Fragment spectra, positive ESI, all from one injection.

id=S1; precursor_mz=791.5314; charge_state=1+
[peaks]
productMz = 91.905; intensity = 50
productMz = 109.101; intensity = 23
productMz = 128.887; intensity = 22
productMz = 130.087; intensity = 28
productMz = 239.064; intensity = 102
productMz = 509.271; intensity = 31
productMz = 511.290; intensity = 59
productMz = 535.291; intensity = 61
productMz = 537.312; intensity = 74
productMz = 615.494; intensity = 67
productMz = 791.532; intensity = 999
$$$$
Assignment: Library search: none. Formula: undetermined. Small ions: 130.087 C6H12NO2+, 109.101 C8H13+. Retention time: 10.9 min.

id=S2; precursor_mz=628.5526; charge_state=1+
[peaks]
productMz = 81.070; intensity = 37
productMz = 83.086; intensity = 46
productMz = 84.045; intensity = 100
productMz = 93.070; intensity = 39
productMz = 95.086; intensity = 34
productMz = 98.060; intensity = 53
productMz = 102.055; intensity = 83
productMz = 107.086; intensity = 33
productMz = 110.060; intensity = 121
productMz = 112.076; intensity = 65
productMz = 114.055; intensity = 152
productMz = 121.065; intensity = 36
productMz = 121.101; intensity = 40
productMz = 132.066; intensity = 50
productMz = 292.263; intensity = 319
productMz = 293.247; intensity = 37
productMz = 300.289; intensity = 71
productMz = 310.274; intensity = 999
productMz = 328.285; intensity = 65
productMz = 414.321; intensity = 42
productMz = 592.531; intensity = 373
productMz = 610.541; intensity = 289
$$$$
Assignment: A weak lead: Cer 37:1;O5, C37H73NO6, [M+H]+. (p = 0.78). Retention time: 10.4 min.
Peak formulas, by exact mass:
  610.541 C37H72NO5+
  592.531 C37H70NO4+
  414.321 C23H44NO5+
  328.285 C19H38NO3+
  310.274 C19H36NO2+
  292.263 C19H34NO+
  132.066 C5H10NO3+
  121.101 C9H13+
  114.055 C5H8NO2+
  112.076 C6H10NO+
  110.060 C6H8NO+
  102.055 C4H8NO2+
  98.060 C5H8NO+
  84.045 C4H6NO+
  83.086 C6H11+

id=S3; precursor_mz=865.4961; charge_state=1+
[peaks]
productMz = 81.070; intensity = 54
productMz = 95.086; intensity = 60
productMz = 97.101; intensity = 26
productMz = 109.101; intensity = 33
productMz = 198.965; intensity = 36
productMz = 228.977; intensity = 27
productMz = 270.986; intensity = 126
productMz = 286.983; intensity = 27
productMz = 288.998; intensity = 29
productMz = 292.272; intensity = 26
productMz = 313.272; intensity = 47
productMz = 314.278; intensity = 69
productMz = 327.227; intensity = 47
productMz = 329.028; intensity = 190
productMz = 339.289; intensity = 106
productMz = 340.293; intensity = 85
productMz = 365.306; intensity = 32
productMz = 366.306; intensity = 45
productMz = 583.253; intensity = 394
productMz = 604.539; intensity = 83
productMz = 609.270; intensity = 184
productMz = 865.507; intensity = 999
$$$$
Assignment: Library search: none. Formula: undetermined. Small ions: 109.101 C8H13+, 97.101 C7H13+, 95.086 C7H11+, 81.070 C6H9+. Retention time: 10.5 min.

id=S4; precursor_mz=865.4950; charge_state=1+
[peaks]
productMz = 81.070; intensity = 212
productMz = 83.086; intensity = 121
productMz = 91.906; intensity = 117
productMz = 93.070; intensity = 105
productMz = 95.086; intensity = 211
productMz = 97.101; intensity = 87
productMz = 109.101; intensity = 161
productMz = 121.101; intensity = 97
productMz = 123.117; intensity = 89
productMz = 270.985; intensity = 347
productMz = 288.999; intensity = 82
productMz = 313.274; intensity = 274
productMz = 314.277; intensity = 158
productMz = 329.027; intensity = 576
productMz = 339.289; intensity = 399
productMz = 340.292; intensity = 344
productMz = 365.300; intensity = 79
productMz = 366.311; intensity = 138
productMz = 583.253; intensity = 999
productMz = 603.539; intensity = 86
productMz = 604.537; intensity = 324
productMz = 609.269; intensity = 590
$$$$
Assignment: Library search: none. Formula: undetermined. Small ions: 123.117 C9H15+, 121.101 C9H13+, 109.101 C8H13+, 97.101 C7H13+, 95.086 C7H11+, 93.070 C7H9+, 83.086 C6H11+, 81.070 C6H9+. Retention time: 10.5 min.

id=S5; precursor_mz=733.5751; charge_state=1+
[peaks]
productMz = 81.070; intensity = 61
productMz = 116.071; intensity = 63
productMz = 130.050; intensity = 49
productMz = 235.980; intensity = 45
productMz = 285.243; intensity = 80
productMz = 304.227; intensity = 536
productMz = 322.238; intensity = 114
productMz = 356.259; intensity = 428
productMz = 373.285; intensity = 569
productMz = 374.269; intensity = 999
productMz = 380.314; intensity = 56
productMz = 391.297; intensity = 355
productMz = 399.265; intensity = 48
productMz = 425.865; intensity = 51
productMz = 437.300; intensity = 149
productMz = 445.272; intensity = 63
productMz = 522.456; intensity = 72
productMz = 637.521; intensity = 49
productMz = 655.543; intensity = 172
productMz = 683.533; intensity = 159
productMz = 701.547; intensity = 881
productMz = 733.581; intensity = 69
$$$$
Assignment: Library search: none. Formula: undetermined. Neutral losses: CH4O to 701.547. Small ions: 116.071 C5H10NO2+, 81.070 C6H9+. Retention time: 10.1 min.

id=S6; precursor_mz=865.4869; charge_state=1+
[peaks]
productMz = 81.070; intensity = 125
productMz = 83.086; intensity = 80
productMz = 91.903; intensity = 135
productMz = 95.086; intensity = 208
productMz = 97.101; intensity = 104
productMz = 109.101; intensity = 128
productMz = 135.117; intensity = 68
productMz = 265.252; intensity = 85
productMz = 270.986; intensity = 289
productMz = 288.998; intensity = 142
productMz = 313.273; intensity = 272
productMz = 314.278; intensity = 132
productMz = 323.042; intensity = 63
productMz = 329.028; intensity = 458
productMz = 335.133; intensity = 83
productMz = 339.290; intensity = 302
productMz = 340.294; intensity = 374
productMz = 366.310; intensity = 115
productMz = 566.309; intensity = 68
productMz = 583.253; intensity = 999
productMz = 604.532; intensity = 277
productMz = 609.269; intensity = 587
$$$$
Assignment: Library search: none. Formula: undetermined. Small ions: 135.117 C10H15+, 109.101 C8H13+, 97.101 C7H13+, 95.086 C7H11+, 83.086 C6H11+, 81.070 C6H9+. Retention time: 10.4 min.

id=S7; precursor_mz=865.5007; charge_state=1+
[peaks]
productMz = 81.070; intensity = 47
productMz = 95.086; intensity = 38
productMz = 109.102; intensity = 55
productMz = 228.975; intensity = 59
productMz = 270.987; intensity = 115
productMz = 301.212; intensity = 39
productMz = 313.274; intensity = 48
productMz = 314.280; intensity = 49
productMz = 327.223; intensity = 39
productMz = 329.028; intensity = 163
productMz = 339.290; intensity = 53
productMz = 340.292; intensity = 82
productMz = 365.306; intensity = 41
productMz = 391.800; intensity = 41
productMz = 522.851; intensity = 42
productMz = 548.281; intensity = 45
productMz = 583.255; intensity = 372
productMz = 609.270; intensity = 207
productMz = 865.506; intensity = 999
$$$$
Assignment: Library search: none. Formula: undetermined. Small ions: 109.102 C8H13+, 95.086 C7H11+, 81.070 C6H9+. Retention time: 10.7 min.

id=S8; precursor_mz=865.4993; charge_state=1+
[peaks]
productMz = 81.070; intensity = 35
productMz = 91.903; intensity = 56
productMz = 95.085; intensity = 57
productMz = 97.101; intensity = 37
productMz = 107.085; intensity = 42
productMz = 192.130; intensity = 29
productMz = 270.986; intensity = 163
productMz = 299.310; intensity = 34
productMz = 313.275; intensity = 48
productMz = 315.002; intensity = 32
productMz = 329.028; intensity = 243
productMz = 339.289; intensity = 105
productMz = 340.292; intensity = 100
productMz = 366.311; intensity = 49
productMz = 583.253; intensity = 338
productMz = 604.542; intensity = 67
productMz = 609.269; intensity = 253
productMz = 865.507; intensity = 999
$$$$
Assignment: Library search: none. Formula: undetermined. Small ions: 107.085 C8H11+, 97.101 C7H13+, 95.085 C7H11+, 81.070 C6H9+. Retention time: 10.6 min.

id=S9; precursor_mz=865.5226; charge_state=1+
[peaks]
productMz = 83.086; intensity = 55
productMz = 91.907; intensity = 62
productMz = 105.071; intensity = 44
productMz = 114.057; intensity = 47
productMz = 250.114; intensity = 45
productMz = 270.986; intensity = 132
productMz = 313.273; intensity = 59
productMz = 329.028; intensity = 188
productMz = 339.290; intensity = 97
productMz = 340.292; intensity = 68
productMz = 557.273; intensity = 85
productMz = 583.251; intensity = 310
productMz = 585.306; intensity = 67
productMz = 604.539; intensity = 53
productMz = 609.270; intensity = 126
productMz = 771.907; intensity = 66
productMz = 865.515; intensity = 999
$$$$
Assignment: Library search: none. Formula: undetermined. Small ions: 105.071 C8H9+, 83.086 C6H11+. Retention time: 11.0 min.

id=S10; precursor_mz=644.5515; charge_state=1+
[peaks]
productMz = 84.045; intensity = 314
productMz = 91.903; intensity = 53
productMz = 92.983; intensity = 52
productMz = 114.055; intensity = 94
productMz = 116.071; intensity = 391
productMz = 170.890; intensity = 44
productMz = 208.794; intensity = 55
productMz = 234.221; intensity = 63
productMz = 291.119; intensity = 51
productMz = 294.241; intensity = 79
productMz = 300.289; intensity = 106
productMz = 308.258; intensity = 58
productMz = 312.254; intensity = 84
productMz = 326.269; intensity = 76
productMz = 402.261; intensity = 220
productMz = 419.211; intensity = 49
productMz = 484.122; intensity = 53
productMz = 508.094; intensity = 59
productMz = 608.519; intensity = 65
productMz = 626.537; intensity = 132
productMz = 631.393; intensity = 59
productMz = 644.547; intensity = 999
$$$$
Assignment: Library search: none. Formula: undetermined. Small ions: 116.071 C5H10NO2+, 114.055 C5H8NO2+, 84.045 C4H6NO+. Retention time: 10.5 min.

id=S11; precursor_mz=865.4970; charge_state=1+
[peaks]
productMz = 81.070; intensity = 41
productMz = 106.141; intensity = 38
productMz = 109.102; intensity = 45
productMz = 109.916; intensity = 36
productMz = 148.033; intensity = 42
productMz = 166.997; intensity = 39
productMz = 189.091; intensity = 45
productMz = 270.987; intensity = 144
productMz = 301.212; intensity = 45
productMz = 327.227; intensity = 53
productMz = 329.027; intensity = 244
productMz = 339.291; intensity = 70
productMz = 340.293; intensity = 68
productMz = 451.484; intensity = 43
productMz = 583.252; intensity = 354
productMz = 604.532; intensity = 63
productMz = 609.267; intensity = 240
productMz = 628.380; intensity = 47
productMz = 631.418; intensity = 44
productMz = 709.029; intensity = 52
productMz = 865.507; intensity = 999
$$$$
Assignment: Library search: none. Formula: undetermined. Small ions: 109.102 C8H13+, 81.070 C6H9+. Retention time: 10.7 min.

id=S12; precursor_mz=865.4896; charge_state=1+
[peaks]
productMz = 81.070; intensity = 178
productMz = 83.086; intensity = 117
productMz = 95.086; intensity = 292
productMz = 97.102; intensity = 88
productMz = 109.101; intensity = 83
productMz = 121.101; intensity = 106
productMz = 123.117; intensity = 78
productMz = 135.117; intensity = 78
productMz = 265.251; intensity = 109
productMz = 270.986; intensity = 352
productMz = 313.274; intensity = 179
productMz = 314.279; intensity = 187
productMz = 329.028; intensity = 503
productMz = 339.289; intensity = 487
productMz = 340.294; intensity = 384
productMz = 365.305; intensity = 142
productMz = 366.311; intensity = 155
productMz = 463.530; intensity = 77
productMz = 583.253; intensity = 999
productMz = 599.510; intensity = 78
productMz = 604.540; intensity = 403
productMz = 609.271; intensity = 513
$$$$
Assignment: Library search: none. Formula: undetermined. Small ions: 135.117 C10H15+, 123.117 C9H15+, 121.101 C9H13+, 109.101 C8H13+, 97.102 C7H13+, 95.086 C7H11+, 83.086 C6H11+, 81.070 C6H9+. Retention time: 10.4 min.

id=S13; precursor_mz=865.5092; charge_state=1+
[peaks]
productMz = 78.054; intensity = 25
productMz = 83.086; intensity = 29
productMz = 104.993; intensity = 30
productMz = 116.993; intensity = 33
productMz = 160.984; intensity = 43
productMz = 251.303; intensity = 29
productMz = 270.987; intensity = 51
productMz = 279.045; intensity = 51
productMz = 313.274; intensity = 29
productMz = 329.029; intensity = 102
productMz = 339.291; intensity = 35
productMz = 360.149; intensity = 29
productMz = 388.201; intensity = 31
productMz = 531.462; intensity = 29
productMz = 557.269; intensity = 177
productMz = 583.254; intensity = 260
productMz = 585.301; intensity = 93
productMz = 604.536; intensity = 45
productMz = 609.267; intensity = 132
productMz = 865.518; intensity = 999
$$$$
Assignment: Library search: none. Formula: undetermined. Small ions: 83.086 C6H11+, 78.054 C2H8NO2+. Retention time: 10.9 min.

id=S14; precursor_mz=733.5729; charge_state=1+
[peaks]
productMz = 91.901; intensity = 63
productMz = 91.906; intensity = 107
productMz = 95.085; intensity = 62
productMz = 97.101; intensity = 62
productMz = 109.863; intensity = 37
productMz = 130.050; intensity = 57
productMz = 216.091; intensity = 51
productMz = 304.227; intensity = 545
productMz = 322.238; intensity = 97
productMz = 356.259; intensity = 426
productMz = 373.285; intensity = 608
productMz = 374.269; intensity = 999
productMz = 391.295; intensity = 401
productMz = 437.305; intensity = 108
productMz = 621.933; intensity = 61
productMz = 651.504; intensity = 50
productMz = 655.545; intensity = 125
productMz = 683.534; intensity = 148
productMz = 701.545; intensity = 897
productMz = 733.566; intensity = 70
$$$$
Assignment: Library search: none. Formula: undetermined. Neutral losses: CH4O to 701.545. Small ions: 130.050 C5H8NO3+, 97.101 C7H13+, 95.085 C7H11+. Retention time: 10.1 min.

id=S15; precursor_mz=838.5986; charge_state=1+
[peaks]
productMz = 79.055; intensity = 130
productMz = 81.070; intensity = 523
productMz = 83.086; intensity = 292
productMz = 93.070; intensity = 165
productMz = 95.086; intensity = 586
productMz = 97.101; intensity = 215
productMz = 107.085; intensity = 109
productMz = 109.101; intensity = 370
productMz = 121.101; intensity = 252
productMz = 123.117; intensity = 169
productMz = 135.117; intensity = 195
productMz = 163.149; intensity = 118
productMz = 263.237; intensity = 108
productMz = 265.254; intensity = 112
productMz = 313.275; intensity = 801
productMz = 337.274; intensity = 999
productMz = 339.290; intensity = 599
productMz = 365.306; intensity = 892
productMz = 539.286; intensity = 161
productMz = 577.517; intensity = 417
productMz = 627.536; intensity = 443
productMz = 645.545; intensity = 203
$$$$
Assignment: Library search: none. Formula: undetermined. Small ions: 163.149 C12H19+, 135.117 C10H15+, 123.117 C9H15+, 121.101 C9H13+, 109.101 C8H13+, 107.085 C8H11+, 97.101 C7H13+, 95.086 C7H11+, 93.070 C7H9+, 83.086 C6H11+, 81.070 C6H9+, 79.055 C6H7+. Retention time: 11.0 min.

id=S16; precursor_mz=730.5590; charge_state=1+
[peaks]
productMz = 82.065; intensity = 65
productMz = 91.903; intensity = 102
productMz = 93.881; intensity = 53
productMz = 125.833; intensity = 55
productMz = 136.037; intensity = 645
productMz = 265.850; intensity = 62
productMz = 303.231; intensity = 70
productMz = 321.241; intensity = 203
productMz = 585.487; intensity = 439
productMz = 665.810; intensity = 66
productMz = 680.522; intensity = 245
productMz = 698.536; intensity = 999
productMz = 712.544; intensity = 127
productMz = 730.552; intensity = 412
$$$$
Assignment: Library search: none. Tentative formulas, best first: C42H77NNaO7+ (70% of fragment height). Small ions: 82.065 C5H8N+. Retention time: 10.8 min.

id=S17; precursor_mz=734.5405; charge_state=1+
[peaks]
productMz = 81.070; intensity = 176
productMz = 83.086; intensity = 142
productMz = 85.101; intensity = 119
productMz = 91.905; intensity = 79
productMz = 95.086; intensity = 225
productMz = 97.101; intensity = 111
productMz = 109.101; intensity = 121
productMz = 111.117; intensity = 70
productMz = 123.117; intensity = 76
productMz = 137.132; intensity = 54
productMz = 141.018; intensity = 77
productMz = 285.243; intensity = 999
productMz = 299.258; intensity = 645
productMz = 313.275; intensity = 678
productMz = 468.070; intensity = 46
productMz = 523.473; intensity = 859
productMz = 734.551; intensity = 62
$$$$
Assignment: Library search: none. Tentative formulas, best first: C39H76NO11+ (93% of fragment height). Small ions: 137.132 C10H17+, 123.117 C9H15+, 111.117 C8H15+, 109.101 C8H13+, 97.101 C7H13+, 95.086 C7H11+, 85.101 C6H13+, 83.086 C6H11+, 81.070 C6H9+. Retention time: 10.7 min.

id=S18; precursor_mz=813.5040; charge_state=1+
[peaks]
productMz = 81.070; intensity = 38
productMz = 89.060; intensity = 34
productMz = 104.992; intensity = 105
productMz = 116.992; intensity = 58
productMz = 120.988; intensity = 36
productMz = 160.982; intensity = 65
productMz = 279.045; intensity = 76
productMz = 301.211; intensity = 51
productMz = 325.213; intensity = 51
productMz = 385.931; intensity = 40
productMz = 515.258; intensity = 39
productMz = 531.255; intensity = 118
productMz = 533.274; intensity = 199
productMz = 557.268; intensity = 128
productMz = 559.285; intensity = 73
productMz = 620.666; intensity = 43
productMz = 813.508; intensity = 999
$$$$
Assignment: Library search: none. Formula: undetermined. Small ions: 89.060 C4H9O2+, 81.070 C6H9+. Retention time: 10.9 min.

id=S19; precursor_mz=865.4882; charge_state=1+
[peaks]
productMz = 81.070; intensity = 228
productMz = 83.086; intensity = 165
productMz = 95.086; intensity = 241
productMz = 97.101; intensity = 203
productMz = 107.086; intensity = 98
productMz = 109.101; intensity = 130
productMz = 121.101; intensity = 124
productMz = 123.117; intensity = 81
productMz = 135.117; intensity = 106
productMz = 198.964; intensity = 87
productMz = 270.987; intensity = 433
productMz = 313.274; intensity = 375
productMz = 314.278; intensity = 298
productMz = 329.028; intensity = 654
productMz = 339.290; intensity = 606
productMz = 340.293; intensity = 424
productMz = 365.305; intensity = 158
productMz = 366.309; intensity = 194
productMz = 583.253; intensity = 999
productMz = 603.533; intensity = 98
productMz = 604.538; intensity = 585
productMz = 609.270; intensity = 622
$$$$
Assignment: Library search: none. Formula: undetermined. Small ions: 135.117 C10H15+, 123.117 C9H15+, 121.101 C9H13+, 109.101 C8H13+, 107.086 C8H11+, 97.101 C7H13+, 95.086 C7H11+, 83.086 C6H11+, 81.070 C6H9+. Retention time: 10.2 min.

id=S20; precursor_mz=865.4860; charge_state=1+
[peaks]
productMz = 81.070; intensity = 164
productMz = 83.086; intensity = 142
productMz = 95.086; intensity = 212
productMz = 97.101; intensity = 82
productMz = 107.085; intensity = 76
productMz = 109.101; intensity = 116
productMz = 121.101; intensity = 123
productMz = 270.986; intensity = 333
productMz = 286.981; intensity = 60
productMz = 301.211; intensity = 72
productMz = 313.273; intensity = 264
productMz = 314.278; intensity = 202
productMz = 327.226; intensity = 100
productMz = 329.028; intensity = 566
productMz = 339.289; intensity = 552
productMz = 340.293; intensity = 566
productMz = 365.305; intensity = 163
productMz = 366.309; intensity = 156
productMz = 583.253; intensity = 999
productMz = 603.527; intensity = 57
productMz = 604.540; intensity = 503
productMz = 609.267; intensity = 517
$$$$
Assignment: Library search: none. Formula: undetermined. Small ions: 121.101 C9H13+, 109.101 C8H13+, 107.085 C8H11+, 97.101 C7H13+, 95.086 C7H11+, 83.086 C6H11+, 81.070 C6H9+. Retention time: 10.3 min.

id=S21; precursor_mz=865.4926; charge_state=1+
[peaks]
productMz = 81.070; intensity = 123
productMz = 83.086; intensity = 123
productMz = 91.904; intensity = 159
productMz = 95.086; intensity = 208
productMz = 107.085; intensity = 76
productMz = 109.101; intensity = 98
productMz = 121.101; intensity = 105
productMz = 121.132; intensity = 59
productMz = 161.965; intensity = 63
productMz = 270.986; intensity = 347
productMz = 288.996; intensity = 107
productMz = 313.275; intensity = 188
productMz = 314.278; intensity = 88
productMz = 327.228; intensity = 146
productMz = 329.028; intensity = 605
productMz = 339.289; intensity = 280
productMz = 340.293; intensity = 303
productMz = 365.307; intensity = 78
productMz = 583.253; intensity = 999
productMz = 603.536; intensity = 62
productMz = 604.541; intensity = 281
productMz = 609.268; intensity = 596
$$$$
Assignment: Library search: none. Formula: undetermined. Small ions: 121.101 C9H13+, 109.101 C8H13+, 107.085 C8H11+, 95.086 C7H11+, 83.086 C6H11+, 81.070 C6H9+. Retention time: 10.5 min.

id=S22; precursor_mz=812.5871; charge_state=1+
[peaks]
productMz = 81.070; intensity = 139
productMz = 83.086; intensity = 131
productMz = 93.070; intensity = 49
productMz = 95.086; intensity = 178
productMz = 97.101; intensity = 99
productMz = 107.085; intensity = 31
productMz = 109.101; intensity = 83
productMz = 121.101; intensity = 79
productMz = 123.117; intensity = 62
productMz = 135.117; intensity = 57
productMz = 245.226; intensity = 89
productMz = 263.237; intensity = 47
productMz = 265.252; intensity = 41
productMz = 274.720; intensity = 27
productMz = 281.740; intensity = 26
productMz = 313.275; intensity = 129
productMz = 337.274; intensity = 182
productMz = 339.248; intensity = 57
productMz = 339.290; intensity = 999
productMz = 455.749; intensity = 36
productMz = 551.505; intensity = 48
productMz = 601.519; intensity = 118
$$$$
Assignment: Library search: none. Formula: undetermined. Small ions: 135.117 C10H15+, 123.117 C9H15+, 121.101 C9H13+, 109.101 C8H13+, 97.101 C7H13+, 95.086 C7H11+, 83.086 C6H11+, 81.070 C6H9+. Retention time: 11.0 min.

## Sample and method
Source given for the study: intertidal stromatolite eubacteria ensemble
Instrument: Q Exactive
Preparation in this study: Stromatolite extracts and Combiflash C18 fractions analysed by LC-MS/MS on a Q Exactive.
This injection: setting: intertidal pool
Data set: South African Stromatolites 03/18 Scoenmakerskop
